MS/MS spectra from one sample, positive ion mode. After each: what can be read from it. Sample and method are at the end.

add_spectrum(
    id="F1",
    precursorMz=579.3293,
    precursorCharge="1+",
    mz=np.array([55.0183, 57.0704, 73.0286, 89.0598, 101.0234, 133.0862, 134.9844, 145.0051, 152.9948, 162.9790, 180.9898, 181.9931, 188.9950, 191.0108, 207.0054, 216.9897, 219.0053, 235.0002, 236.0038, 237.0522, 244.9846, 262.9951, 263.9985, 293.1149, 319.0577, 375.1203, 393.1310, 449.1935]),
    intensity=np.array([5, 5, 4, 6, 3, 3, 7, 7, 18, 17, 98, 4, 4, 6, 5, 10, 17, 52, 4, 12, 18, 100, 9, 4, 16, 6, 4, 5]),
    ion=["C3H3O+", "C4H9+", "C3H5O2+", "C4H9O2+", "", "", "C3H4O4P+", "C5H6O3P+", "C3H6O5P+", "C4H4O5P+", "C4H6O6P+", "", "C6H6O5P+", "C6H8O5P+", "C6H8O6P+", "C7H6O6P+", "C7H8O6P+", "C7H8O7P+", "", "C8H14O6P+", "C8H6O7P+", "C8H8O8P+", "", "C12H22O6P+", "", "", "C16H26O9P+ (C12H26O lost)", "C20H34O9P+ (C8H18O lost)"]
)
Best ion formula, uncertain: C28H52O10P+. Estimated probability 0.67. tR 6.8 min.

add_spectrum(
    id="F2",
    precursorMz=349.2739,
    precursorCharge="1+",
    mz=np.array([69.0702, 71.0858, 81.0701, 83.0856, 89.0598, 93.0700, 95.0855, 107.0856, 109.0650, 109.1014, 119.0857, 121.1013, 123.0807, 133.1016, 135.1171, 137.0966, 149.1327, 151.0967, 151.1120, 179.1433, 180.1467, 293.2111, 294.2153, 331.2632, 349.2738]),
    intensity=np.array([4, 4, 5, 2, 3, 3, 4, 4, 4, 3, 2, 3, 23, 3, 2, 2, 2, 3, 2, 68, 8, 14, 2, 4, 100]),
    ion=["C5H9+", "C5H11+", "C6H9+", "", "", "C7H9+", "C7H11+", "C8H11+", "C7H9O+", "", "", "C9H13+", "C8H11O+", "C10H13+", "", "", "", "", "", "C12H19O+ (C10H18O2 lost)", "", "C18H29O3+ (C4H8 lost)", "", "C22H35O2+ (H2O lost)", "C22H37O3+ precursor"]
)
[M+H]+ of C22H36O3; a weak lead is 12,15-Epoxy-13,14-dimethyleicosa-10,12,14-trienoic acid, CCCCCc1oc(C=CCCCCCCCCC(=O)O)c(C)c1C or something close to it. Estimated probability 0.53. tR 6.7 min.
Candidates for C22H36O3 [M+H]+, with the chance of each: 12,15-Epoxy-13,14-dimethyleicosa-10,12,14-trienoic acid, CCCCCc1oc(C=CCCCCCCCCC(=O)O)c(C)c1C: 53% | not listed: 47%

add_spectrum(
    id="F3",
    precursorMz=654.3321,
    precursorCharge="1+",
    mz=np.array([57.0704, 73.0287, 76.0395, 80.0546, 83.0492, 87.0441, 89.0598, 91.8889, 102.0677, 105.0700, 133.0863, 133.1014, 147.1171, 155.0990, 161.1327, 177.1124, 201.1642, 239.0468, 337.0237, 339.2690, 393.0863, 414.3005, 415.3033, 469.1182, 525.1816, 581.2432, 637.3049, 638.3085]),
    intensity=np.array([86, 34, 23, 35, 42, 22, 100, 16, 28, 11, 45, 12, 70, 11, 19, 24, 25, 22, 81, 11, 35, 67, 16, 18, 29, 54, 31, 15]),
    ion=["C4H9+", "C3H5O2+", "", "", "C5H7O+", "C4H7O2+", "", "", "", "C8H9+", "", "C10H13+", "C11H15+", "", "C12H17+", "", "C15H21+", "C11H12O4P+", "C11H15O8P2+", "C24H35O+", "C15H23O8P2+", "C26H40NO3+", "", "C21H27O8P2+ (C12H27N lost)", "C25H35O8P2+ (C8H19N lost)", "C29H43O8P2+ (C4H11N lost)", "C33H51O8P2+ (NH3 lost)", ""]
)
Best ion formula, uncertain: C33H54NO8P2+. Estimated probability 0.54. tR 6.8 min.

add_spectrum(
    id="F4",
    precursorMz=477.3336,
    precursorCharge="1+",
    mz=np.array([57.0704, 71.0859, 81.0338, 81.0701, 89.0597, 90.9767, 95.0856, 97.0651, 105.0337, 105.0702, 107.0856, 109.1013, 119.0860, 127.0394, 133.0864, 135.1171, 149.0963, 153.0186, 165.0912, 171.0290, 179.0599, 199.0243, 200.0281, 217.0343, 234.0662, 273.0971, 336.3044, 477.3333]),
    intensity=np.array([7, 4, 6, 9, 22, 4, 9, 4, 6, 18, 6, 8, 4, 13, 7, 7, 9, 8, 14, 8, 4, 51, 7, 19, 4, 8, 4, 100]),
    ion=["C4H9+", "C5H11+", "C5H5O+", "C6H9+", "", "", "C7H11+", "C6H9O+", "C7H5O+", "C8H9+", "C8H11+", "C8H13+", "C9H11+", "C6H7O3+", "", "C10H15+", "C10H13O+", "", "C10H13O2+", "", "", "", "", "", "", "", "", "C30H46NaO3+ precursor"]
)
Ion C30H46NaO3+, likely [M+Na]+ of C30H46O3; structure open. Another ion of the same compound would help confirm this. Estimated probability 0.81. tR 6.7 min.

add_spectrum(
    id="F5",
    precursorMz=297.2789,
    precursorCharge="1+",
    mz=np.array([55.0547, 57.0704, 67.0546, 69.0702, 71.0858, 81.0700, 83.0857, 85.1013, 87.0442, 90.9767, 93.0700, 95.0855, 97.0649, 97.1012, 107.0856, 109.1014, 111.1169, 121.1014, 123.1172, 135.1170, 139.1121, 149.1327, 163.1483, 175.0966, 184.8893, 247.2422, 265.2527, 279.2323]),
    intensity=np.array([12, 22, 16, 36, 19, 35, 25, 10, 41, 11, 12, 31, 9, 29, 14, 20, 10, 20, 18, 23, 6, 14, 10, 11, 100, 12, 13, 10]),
    ion=["C4H7+", "C4H9+", "C5H7+", "C5H9+", "C5H11+", "C6H9+", "C6H11+", "C6H13+", "C4H7O2+", "", "C7H9+", "C7H11+", "C6H9O+", "C7H13+", "C8H11+ (C11H26O2 lost)", "C8H13+ (C11H24O2 lost)", "C8H15+ (C11H22O2 lost)", "C9H13+ (C10H24O2 lost)", "C9H15+ (C10H22O2 lost)", "C10H15+ (C9H22O2 lost)", "C9H15O+ (C10H22O lost)", "C11H17+ (C8H20O2 lost)", "C12H19+ (C7H18O2 lost)", "", "", "C18H31+ (CH6O2 lost)", "C18H33O+ (CH4O lost)", ""]
)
The ion is C19H37O2+. Estimated probability 0.99. tR 6.8 min.

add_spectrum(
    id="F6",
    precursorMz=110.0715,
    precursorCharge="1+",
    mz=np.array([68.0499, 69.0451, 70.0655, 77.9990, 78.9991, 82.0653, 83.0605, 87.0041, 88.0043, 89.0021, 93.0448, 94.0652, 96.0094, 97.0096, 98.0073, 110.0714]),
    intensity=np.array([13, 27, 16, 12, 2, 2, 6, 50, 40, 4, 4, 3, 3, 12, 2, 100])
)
The ion is C5H8N3+. This scan alone may not settle the call. tR 6.8 min.

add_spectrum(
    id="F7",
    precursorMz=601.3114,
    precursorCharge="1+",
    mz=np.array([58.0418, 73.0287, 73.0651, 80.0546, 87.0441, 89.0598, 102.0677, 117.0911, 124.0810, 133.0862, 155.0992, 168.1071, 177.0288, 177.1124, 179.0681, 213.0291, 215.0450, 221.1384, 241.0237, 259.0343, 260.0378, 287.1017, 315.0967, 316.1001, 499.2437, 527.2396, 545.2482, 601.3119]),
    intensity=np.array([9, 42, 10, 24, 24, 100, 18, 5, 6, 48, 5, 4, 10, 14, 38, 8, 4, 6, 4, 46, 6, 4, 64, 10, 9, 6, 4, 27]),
    ion=["", "C3H5O2+", "C4H9O+", "", "C4H7O2+", "C4H9O2+", "", "C6H13O2+", "", "C6H13O3+", "", "", "C4H11NaO4P+", "C8H17O4+", "C8H12NaO3+", "C7H11NaO4P+", "C7H13NaO4P+", "C10H21O5+", "C8H11NaO5P+", "C8H13NaO6P+", "", "C11H21NaO5P+", "C12H21NaO6P+", "", "C23H41NaO8P+ (C5H10O2 lost)", "C24H41NaO9P+ (C4H10O lost)", "C24H43NaO10P+ (C4H8 lost)", "C28H51NaO10P+ precursor"]
)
Best ion formula, uncertain: C28H51NaO10P+. This scan alone may not settle the call. Estimated probability 0.72. tR 6.8 min.

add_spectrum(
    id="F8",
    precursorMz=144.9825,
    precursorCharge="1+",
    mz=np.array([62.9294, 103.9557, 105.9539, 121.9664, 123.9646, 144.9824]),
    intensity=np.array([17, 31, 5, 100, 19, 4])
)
Likely inorganic or metal-containing ion. Estimated probability 0.80. tR 6.7 min.

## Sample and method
Source: Homo sapiens
MS platform: Q Exactive
Study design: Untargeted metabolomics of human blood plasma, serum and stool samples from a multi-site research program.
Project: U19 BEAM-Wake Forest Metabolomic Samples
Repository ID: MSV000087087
